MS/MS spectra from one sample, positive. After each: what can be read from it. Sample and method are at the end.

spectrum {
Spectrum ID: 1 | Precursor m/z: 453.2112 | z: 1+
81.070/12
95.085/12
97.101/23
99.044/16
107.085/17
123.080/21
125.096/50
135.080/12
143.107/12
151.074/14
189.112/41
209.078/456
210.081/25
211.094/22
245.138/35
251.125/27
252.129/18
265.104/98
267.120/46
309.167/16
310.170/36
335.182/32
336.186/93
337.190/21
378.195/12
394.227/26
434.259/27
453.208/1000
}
Ion formula probably C21H34NaO9+. Elutes at 4.5 min.
Peak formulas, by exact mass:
97.101: C7H13+
123.080: C8H11O+
125.096: C8H13O+
189.112: C9H17O4+
209.078: C9H14NaO4+
211.094: C9H16NaO4+
245.138: C12H21O5+
251.125: C12H20NaO4+
265.104: C12H18NaO5+ (loss of C9H16O4)
267.120: C12H20NaO5+ (loss of C9H14O4)
335.182: C17H28NaO5+ (loss of C4H6O4)
453.208: C21H34NaO9+ (precursor)

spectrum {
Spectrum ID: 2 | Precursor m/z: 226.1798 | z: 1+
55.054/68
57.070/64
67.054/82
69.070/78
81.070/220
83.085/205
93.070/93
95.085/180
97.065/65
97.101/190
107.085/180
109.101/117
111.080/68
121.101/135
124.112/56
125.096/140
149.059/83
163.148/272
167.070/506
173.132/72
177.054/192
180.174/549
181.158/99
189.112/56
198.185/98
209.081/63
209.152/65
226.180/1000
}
Ion formula probably C13H24NO2+. Elutes at 4.5 min.
Peak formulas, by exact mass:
55.054: C4H7+ (loss of C9H17NO2)
57.070: C4H9+ (loss of C9H15NO2)
67.054: C5H7+ (loss of C8H17NO2)
69.070: C5H9+ (loss of C8H15NO2)
81.070: C6H9+ (loss of C7H15NO2)
83.085: C6H11+ (loss of C7H13NO2)
93.070: C7H9+ (loss of C6H15NO2)
95.085: C7H11+ (loss of C6H13NO2)
97.065: C6H9O+ (loss of C7H15NO)
97.101: C7H13+ (loss of C6H11NO2)
107.085: C8H11+ (loss of C5H13NO2)
109.101: C8H13+ (loss of C5H11NO2)
111.080: C7H11O+ (loss of C6H13NO)
121.101: C9H13+ (loss of C4H11NO2)
124.112: C8H14N+ (loss of C5H10O2)
125.096: C8H13O+ (loss of C5H11NO)
163.148: C12H19+ (loss of CH5NO2)
173.132: C13H17+ (loss of 2 H2O + NH3)
180.174: C12H22N+ (loss of CH2O2)
181.158: C12H21O+ (loss of CH3NO)
198.185: C12H24NO+ (loss of CO)
209.152: C13H21O2+ (loss of NH3)
226.180: C13H24NO2+ (precursor)

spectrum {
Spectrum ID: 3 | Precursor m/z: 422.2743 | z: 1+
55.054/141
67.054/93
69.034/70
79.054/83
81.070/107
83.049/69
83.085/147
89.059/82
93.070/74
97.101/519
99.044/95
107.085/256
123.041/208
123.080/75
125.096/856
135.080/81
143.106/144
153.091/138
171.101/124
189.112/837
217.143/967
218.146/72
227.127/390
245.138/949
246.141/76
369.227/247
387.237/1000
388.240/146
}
Ion formula probably C20H40NO8+. Elutes at 4.6 min.
Peak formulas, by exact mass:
55.054: C4H7+
67.054: C5H7+
69.034: C4H5O+
79.054: C6H7+
81.070: C6H9+
83.049: C5H7O+
83.085: C6H11+
89.059: C4H9O2+
93.070: C7H9+
97.101: C7H13+
99.044: C5H7O2+
107.085: C8H11+
123.080: C8H11O+
125.096: C8H13O+
135.080: C9H11O+
143.106: C8H15O2+
153.091: C9H13O2+
171.101: C9H15O3+
189.112: C9H17O4+
217.143: C11H21O4+
227.127: C12H19O4+ (loss of C8H21NO4)
245.138: C12H21O5+ (loss of C8H19NO3)
369.227: C20H33O6+ (loss of 2 H2O + NH3)
387.237: C20H35O7+ (loss of H2O + NH3)

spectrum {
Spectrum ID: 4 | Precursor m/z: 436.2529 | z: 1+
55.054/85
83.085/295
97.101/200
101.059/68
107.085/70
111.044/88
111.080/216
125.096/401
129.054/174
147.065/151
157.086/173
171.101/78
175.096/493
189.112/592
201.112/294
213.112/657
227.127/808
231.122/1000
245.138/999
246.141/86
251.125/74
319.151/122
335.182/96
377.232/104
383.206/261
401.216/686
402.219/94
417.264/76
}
Ion formula probably C20H38NO9+. Elutes at 4.5 min.
Peak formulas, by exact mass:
55.054: C4H7+
83.085: C6H11+
97.101: C7H13+
101.059: C5H9O2+
107.085: C8H11+
111.044: C6H7O2+
111.080: C7H11O+
125.096: C8H13O+
129.054: C6H9O3+
147.065: C6H11O4+
157.086: C8H13O3+
171.101: C9H15O3+
175.096: C8H15O4+
189.112: C9H17O4+
201.112: C10H17O4+
213.112: C11H17O4+
227.127: C12H19O4+
231.122: C11H19O5+
245.138: C12H21O5+ (loss of C8H17NO4)
383.206: C20H31O7+ (loss of 2 H2O + NH3)
401.216: C20H33O8+ (loss of H2O + NH3)

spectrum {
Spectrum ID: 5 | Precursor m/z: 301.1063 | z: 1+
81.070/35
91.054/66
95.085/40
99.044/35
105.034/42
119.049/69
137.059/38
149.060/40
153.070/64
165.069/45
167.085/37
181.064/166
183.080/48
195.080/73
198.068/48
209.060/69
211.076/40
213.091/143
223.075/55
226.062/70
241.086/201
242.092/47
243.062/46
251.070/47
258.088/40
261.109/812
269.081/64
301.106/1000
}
Ion C17H17O5+, likely [M+H]+ of C17H16O5; structure open. Elutes at 4.6 min.

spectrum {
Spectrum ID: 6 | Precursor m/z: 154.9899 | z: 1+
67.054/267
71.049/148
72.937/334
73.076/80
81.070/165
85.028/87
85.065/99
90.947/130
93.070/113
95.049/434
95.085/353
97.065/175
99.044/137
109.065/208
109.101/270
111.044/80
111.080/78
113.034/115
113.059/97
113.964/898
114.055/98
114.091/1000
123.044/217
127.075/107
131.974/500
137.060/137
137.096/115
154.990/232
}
Likely iron adduct ion: FeC4H7N2O+. This scan alone may not settle the call. Elutes at 4.6 min.

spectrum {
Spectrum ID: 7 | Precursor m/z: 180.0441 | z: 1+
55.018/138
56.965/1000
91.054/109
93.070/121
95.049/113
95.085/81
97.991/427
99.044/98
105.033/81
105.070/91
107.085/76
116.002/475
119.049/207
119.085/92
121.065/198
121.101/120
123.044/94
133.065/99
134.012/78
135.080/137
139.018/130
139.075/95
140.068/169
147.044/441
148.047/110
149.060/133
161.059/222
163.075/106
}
Likely calcium adduct ion: CaC6H10N3O+. This scan alone may not settle the call. Elutes at 4.6 min.

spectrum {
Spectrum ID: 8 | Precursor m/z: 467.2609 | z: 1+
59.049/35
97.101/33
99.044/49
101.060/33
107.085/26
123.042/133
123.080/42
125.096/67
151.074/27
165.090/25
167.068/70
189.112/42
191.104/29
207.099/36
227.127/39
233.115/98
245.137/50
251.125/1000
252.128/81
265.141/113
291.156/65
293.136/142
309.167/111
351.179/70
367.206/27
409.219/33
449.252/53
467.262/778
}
Ion formula probably C23H40NaO8+. This spectrum alone may not be enough to confirm it. Elutes at 4.5 min.
Peak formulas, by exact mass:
99.044: C5H7O2+
123.042: C5H8NaO2+
123.080: C8H11O+
125.096: C8H13O+
167.068: C7H12NaO3+
189.112: C9H17O4+
233.115: C12H18NaO3+
245.137: C12H21O5+
251.125: C12H20NaO4+
265.141: C13H22NaO4+
291.156: C15H24NaO4+ (loss of C8H16O4)
293.136: C14H22NaO5+ (loss of C9H18O3)
309.167: C15H26NaO5+ (loss of C8H14O3)
467.262: C23H40NaO8+ (precursor)

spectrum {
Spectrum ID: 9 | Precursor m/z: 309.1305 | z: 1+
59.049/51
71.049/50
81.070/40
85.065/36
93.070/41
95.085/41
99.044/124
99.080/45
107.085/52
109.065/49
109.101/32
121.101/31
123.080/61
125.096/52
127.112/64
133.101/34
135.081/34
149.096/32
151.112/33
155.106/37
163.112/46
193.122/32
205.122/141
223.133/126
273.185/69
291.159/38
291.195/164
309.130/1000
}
Ion formula C14H22NaO6+; adduct and structure open. Class: Carboxylic acids and derivatives. Another ion of the same compound would help confirm this. Elutes at 4.6 min.
Peak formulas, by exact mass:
59.049: C3H7O+
71.049: C4H7O+
81.070: C6H9+
85.065: C5H9O+
93.070: C7H9+
95.085: C7H11+
99.044: C5H7O2+
99.080: C6H11O+
107.085: C8H11+
109.065: C7H9O+
109.101: C8H13+
121.101: C9H13+ (loss of C5H9NaO6)
123.080: C8H11O+ (loss of C6H11NaO5)
125.096: C8H13O+ (loss of C6H9NaO5)
127.112: C8H15O+ (loss of C6H7NaO5)
133.101: C10H13+ (loss of C4H9NaO6)
135.081: C9H11O+ (loss of C5H11NaO5)
149.096: C10H13O+ (loss of C4H9NaO5)
151.112: C10H15O+ (loss of C4H7NaO5)
155.106: C9H15O2+ (loss of C5H7NaO4)
163.112: C11H15O+ (loss of C3H7NaO5)
193.122: C12H17O2+ (loss of C2H5NaO4)
205.122: C13H17O2+ (loss of CH5NaO4)
223.133: C13H19O3+ (loss of CH3NaO3)
309.130: C14H22NaO6+ (precursor)

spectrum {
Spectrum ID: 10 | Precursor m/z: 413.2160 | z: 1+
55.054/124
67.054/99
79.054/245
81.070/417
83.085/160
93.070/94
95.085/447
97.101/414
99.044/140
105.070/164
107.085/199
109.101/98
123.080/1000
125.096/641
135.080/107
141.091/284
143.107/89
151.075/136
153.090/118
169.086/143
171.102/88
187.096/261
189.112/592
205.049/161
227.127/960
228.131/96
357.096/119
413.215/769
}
Ion formula probably C21H33O8+. Another ion of the same compound would help confirm this. Elutes at 4.6 min.
Peak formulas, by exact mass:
55.054: C4H7+
67.054: C5H7+
79.054: C6H7+
81.070: C6H9+
83.085: C6H11+
93.070: C7H9+
95.085: C7H11+
97.101: C7H13+
99.044: C5H7O2+
105.070: C8H9+
107.085: C8H11+
109.101: C8H13+
123.080: C8H11O+
125.096: C8H13O+
135.080: C9H11O+
141.091: C8H13O2+
143.107: C8H15O2+
151.075: C9H11O2+
153.090: C9H13O2+
169.086: C9H13O3+
171.102: C9H15O3+
187.096: C9H15O4+
189.112: C9H17O4+
205.049: C11H9O4+
227.127: C12H19O4+ (loss of C9H14O4)
413.215: C21H33O8+ (precursor)

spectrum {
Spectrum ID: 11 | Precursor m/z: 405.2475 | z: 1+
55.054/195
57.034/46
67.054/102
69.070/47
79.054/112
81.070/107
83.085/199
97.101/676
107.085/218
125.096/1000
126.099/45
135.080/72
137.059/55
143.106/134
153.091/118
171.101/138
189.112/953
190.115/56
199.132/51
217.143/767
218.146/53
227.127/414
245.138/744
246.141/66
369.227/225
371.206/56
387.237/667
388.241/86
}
Ion formula probably C20H37O8+. Elutes at 4.6 min.
Peak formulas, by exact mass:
55.054: C4H7+
57.034: C3H5O+
67.054: C5H7+
69.070: C5H9+
79.054: C6H7+
81.070: C6H9+
83.085: C6H11+
97.101: C7H13+
107.085: C8H11+
125.096: C8H13O+
135.080: C9H11O+
137.059: C8H9O2+
143.106: C8H15O2+
153.091: C9H13O2+
171.101: C9H15O3+
189.112: C9H17O4+
199.132: C11H19O3+
217.143: C11H21O4+ (loss of C9H16O4)
227.127: C12H19O4+ (loss of C8H18O4)
245.138: C12H21O5+ (loss of C8H16O3)
369.227: C20H33O6+ (loss of 2 H2O)
371.206: C19H31O7+ (loss of CH6O)
387.237: C20H35O7+ (loss of H2O)

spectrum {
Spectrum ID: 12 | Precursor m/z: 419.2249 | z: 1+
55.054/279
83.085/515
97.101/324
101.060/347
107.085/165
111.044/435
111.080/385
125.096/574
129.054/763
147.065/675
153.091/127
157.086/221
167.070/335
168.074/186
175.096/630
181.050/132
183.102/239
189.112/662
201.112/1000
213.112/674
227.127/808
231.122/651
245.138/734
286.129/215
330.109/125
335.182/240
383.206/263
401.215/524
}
Likely magnesium adduct ion: MgC17H36N4O4Cl+. Elutes at 4.5 min.

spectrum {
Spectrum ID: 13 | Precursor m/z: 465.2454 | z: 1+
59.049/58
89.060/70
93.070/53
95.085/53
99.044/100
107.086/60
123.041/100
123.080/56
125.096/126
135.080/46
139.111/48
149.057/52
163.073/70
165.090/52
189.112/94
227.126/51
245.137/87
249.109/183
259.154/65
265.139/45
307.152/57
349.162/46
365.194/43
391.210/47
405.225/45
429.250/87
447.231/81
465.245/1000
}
Ion C23H38NaO8+, likely [M+Na]+ of C23H38O8; structure open. Elutes at 4.7 min.
Peak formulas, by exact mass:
59.049: C3H7O+
89.060: C4H9O2+
93.070: C7H9+
95.085: C7H11+
99.044: C5H7O2+
107.086: C8H11+
123.041: C5H8NaO2+
123.080: C8H11O+
125.096: C8H13O+
135.080: C9H11O+
139.111: C9H15O+
149.057: C7H10NaO2+
163.073: C8H12NaO2+
165.090: C10H13O2+
189.112: C9H17O4+
227.126: C12H19O4+
245.137: C12H21O5+
249.109: C12H18NaO4+
259.154: C13H23O5+
307.152: C15H24NaO5+ (loss of C8H14O3)
349.162: C17H26NaO6+ (loss of C6H12O2)
365.194: C18H30NaO6+ (loss of C5H8O2)
405.225: C21H34NaO6+ (loss of C2H4O2)
465.245: C23H38NaO8+ (precursor)

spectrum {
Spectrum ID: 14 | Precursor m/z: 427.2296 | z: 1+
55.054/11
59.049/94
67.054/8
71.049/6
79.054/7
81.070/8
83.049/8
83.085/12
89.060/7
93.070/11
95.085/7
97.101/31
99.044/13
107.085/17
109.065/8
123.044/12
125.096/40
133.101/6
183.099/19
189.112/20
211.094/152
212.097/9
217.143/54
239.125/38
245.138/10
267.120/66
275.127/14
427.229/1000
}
Ion formula probably C20H36NaO8+. Elutes at 4.6 min.
Peak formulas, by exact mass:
55.054: C4H7+
59.049: C3H7O+
67.054: C5H7+
79.054: C6H7+
81.070: C6H9+
83.049: C5H7O+
83.085: C6H11+
89.060: C4H9O2+
93.070: C7H9+
95.085: C7H11+
97.101: C7H13+
99.044: C5H7O2+
107.085: C8H11+
109.065: C7H9O+
123.044: C7H7O2+
125.096: C8H13O+
133.101: C10H13+
183.099: C8H16NaO3+
189.112: C9H17O4+
211.094: C9H16NaO4+
217.143: C11H21O4+
239.125: C11H20NaO4+ (loss of C9H16O4)
245.138: C12H21O5+ (loss of C8H15NaO3)
267.120: C12H20NaO5+ (loss of C8H16O3)
427.229: C20H36NaO8+ (precursor)

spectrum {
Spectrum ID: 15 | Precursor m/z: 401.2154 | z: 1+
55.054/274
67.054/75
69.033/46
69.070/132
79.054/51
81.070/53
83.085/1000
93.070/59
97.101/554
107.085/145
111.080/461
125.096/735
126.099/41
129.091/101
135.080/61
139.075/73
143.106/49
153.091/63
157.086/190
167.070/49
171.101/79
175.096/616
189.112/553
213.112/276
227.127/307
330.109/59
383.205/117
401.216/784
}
Ion formula probably C20H33O8+. Elutes at 4.5 min.
Peak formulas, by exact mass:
55.054: C4H7+
67.054: C5H7+
69.033: C4H5O+
69.070: C5H9+
79.054: C6H7+
81.070: C6H9+
83.085: C6H11+
93.070: C7H9+
97.101: C7H13+
107.085: C8H11+
111.080: C7H11O+
125.096: C8H13O+
129.091: C7H13O2+
135.080: C9H11O+
139.075: C8H11O2+
143.106: C8H15O2+
153.091: C9H13O2+
157.086: C8H13O3+
167.070: C9H11O3+
171.101: C9H15O3+
175.096: C8H15O4+
189.112: C9H17O4+
213.112: C11H17O4+ (loss of C9H16O4)
227.127: C12H19O4+ (loss of C8H14O4)
383.205: C20H31O7+ (loss of H2O)
401.216: C20H33O8+ (precursor)

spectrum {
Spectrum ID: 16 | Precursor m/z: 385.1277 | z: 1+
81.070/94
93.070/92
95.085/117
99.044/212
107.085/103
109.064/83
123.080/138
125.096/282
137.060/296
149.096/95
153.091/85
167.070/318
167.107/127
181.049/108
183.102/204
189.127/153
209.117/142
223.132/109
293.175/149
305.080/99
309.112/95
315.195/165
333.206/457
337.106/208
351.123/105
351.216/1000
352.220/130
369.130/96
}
Ion formula probably C21H21O7+. This scan alone may not settle the call. Elutes at 4.5 min.
Peak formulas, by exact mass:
81.070: C6H9+
93.070: C7H9+
95.085: C7H11+
99.044: C5H7O2+
107.085: C8H11+
109.064: C7H9O+
123.080: C8H11O+
125.096: C8H13O+
137.060: C8H9O2+
149.096: C10H13O+
153.091: C9H13O2+
167.070: C9H11O3+
167.107: C10H15O2+
181.049: C9H9O4+
183.102: C10H15O3+
189.127: C13H17O+ (loss of C8H4O6)
305.080: C19H13O4+ (loss of C2H8O3)
309.112: C19H17O4+ (loss of C2H4O3)
337.106: C20H17O5+ (loss of CH4O2)

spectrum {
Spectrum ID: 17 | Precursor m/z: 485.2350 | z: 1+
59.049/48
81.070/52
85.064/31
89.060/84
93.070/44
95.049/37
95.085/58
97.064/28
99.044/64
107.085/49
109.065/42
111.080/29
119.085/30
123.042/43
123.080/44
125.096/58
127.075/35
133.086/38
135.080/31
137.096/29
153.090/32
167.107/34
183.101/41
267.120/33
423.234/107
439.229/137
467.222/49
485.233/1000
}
Ion C22H38NaO10+, likely [M+Na]+ of C22H38O10; structure open. Another ion of the same compound would help confirm this. Elutes at 4.6 min.
Peak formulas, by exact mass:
59.049: C3H7O+
81.070: C6H9+
85.064: C5H9O+
89.060: C4H9O2+
93.070: C7H9+
95.049: C6H7O+
95.085: C7H11+
97.064: C6H9O+
99.044: C5H7O2+
107.085: C8H11+
109.065: C7H9O+
111.080: C7H11O+
119.085: C9H11+
123.042: C5H8NaO2+
123.080: C8H11O+
125.096: C8H13O+
127.075: C7H11O2+
133.086: C6H13O3+
135.080: C9H11O+
137.096: C9H13O+
153.090: C9H13O2+
167.107: C10H15O2+
183.101: C10H15O3+
267.120: C12H20NaO5+
423.234: C21H36NaO7+ (loss of CH2O3)
439.229: C21H36NaO8+ (loss of CH2O2)
485.233: C22H38NaO10+ (precursor)

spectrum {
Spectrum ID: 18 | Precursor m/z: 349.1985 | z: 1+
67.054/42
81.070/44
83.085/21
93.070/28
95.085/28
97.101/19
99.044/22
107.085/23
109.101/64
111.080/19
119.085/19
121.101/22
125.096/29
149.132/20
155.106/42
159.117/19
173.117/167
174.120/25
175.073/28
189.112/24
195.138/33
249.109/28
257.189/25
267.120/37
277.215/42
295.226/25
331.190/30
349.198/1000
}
Ion formula probably C18H30NaO5+. Elutes at 4.6 min.
Peak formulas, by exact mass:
67.054: C5H7+
81.070: C6H9+
83.085: C6H11+
93.070: C7H9+
95.085: C7H11+
97.101: C7H13+
99.044: C5H7O2+
107.085: C8H11+
109.101: C8H13+
111.080: C7H11O+
119.085: C9H11+
121.101: C9H13+
125.096: C8H13O+
149.132: C11H17+
155.106: C9H15O2+ (loss of C9H15NaO3)
159.117: C12H15+ (loss of C6H15NaO5)
173.117: C9H17O3+ (loss of C9H13NaO2)
175.073: C9H12NaO2+ (loss of C9H18O3)
189.112: C9H17O4+ (loss of C9H13NaO)
195.138: C12H19O2+ (loss of C6H11NaO3)
249.109: C12H18NaO4+ (loss of C6H12O)
257.189: C18H25O+ (loss of H5NaO4)
267.120: C12H20NaO5+ (loss of C6H10)
349.198: C18H30NaO5+ (precursor)

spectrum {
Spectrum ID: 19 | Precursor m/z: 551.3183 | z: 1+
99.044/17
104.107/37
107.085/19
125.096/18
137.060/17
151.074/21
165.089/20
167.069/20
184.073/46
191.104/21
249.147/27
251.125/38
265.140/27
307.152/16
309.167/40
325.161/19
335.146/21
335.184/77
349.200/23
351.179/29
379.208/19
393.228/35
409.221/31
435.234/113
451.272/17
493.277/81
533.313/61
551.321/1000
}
Small ions: 137.060 C8H9O2+, 125.096 C8H13O+, 107.085 C8H11+, 104.107 C5H14NO+, 99.044 C5H7O2+. Often a marker: 104.107 (choline); isomers are possible. Elutes at 4.6 min.

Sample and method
Source given for the study: built environment
Mass spectrometer: Q Exactive
Study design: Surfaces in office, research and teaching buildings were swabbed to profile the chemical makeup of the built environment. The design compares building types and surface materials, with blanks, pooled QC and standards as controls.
Method: C18 positive ESI Q Exactive Plus
Surface location: floor_Lab
Material: linoleum surface swab
Setting: research building
Extract: 50% ethanol
Title: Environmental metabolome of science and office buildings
